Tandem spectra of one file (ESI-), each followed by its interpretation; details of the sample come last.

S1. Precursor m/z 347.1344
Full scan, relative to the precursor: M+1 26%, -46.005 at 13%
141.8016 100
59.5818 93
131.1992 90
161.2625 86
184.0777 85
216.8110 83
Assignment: Tentative composition C15H23O9-. This scan alone may not settle the call. Some main peaks are unassigned, so the spectrum may be mixed. tR 8.6 min. Collision energy 40.

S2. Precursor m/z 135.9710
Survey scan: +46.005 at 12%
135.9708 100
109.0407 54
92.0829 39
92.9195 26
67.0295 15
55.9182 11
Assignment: Tentative composition C2H2NO4S-. This scan alone may not settle the call. tR 8.3 min. Collision energy 40.

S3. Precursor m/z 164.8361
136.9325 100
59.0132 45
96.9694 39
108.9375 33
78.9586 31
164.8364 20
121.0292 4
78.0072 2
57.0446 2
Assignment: Likely inorganic or metal-containing ion. Confidence 0.80. The spectrum may be mixed. tR 8.5 min. Collision energy 40.

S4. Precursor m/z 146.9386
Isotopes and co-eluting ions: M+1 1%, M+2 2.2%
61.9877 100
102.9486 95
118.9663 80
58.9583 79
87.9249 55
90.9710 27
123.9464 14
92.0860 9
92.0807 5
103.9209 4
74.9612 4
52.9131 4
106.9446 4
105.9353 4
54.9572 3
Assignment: Likely inorganic or metal-containing ion. Confidence 0.80. tR 8.7 min. Collision energy 40.

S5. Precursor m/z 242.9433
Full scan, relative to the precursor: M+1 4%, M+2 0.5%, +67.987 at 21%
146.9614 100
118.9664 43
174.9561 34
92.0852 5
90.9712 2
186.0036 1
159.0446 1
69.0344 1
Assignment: Likely inorganic or metal-containing ion. Confidence 0.80. tR 8.6 min. Collision energy 40.

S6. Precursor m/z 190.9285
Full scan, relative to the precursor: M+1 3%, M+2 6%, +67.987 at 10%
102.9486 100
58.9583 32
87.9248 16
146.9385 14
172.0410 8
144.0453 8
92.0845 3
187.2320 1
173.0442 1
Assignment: Likely inorganic or metal-containing ion. Confidence 0.80. tR 8.7 min. Collision energy 40.

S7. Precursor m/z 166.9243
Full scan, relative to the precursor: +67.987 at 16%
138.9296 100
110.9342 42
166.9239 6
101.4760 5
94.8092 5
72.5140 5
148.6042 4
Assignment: Likely inorganic or metal-containing ion. Confidence 0.80. tR 8.4 min. Collision energy 40.

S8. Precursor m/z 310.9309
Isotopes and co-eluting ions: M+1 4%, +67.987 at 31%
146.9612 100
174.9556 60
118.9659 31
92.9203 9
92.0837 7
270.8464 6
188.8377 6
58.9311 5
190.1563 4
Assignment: Likely inorganic or metal-containing ion. This scan alone may not settle the call. Confidence 0.78. tR 8.3 min. Collision energy 40.

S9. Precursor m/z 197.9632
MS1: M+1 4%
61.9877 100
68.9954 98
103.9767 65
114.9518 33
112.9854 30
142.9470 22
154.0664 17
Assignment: Probably not a sample metabolite as such: salt cluster ion, C2NO5F3Na-. Confidence 0.97. tR 8.4 min. Collision energy 40.

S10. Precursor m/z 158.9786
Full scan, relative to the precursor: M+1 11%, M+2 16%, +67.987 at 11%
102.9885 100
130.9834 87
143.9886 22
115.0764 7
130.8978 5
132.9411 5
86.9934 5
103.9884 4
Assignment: Probably not a sample metabolite as such: magnesium adduct ion, MgC3H3O6-. Confidence 0.86. tR 8.4 min. Collision energy 40.

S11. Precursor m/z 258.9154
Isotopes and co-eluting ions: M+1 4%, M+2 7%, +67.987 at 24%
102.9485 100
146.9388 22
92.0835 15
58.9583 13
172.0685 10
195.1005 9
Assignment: Likely inorganic or metal-containing ion. Confidence 0.80. tR 8.3 min. Collision energy 40.

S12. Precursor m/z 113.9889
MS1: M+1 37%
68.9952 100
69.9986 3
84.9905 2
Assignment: Likely Trifluoroacetic acid, O=C(O)C(F)(F)F (C2HF3O2, [M-H]-). What was isolated is the M+1 isotope of that ion. Confidence 0.77. tR 8.4 min. Collision energy 40.

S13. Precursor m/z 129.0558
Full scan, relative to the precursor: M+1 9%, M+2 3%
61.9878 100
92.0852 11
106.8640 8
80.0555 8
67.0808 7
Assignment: Tentative composition C6H9O3-. Some main peaks are unassigned, so the spectrum may be mixed. tR 8.7 min. Collision energy 40.

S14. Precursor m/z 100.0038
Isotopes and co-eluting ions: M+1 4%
100.0037 100 C3H2NO3- precursor
72.9925 60 C2HO3- loss of HCN
60.3606 4
55.8447 3
60.5368 3
Assignment: Ion C3H2NO3-, likely [M-H]- of C3H3NO3; structure open. This scan alone may not settle the call. Confidence 0.72. tR 8.7 min. Collision energy 40.
Ranked candidates for C3H3NO3 [M-H]-: 4-hydroxy-2H-1,2-oxazol-5-one, O=c1o[nH]cc1O, p=8% | 2-cyano-2-hydroxyacetic acid, N#CC(O)C(=O)O (in silico), p=5% | 1,3-oxazole-4,5-diol, Oc1ncoc1O, p=3% | other, p=84%

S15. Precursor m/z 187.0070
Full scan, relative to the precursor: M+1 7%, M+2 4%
107.0501 100 C7H7O- (piece *Oc1ccc(C)cc1)
187.0074 28 C7H7O4S- precursor
79.9569 18
80.9646 1
Assignment: Likely p-Cresol sulfate, Cc1ccc(OS(=O)(=O)O)cc1 (C7H8O4S, [M-H]-). Class: Organic sulfuric acids and derivatives. Confidence 0.74. tR 8.7 min. Collision energy 40.
Ranked candidates for C7H8O4S [M-H]-: p-Cresol sulfate, Cc1ccc(OS(=O)(=O)O)cc1, p=74% | o-cresol sulfate, Cc1ccccc1OS(=O)(=O)O, p=5% | other, p=21%

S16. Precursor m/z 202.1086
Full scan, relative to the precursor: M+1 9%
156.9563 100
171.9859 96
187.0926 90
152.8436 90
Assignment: Tentative composition C9H16NO4-. Some main peaks are unassigned, so the spectrum may be mixed. tR 8.5 min. Collision energy 40.

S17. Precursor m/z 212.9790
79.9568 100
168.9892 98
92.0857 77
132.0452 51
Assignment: Tentative composition C4F7O2-. Some main peaks are unassigned, so the spectrum may be mixed. tR 8.5 min. Collision energy 40.

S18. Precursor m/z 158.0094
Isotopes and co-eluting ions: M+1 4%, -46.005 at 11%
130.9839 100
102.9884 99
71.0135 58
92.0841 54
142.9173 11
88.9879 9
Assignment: Ion formula C5H4NO5-; adduct and structure open. Some main peaks are unassigned, so the spectrum may be mixed. tR 8.6 min. Collision energy 40.

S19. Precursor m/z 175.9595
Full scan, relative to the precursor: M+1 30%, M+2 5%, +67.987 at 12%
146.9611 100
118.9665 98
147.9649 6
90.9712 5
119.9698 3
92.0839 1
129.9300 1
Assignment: Likely inorganic or metal-containing ion. Confidence 0.80. tR 8.6 min. Collision energy 40.

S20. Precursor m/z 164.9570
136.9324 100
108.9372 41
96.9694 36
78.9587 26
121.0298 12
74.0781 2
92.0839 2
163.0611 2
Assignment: Likely inorganic or metal-containing ion. Confidence 0.80. The spectrum may be mixed. tR 8.4 min. Collision energy 40.

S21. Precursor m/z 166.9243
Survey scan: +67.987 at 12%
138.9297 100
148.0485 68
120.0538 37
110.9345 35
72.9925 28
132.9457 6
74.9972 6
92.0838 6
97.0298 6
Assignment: Likely inorganic or metal-containing ion. This scan alone may not settle the call. Confidence 0.78. tR 8.7 min. Collision energy 40.

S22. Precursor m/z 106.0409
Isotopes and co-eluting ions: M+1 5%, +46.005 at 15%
106.0409 100 C5H4N3- precursor
65.0139 14 C3HN2- loss of C2H3N
64.0187 6 C4H2N- loss of CH2N2
92.0852 3
52.9346 3
98.9604 2
Assignment: Ion C5H4N3-, likely [M-H]- of C5H5N3; structure open. Confidence 0.81. tR 8.5 min. Collision energy 40.

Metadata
Species: Canis lupus familiaris
Mass spectrometer: Thermo Q Exactive Orbitrap
This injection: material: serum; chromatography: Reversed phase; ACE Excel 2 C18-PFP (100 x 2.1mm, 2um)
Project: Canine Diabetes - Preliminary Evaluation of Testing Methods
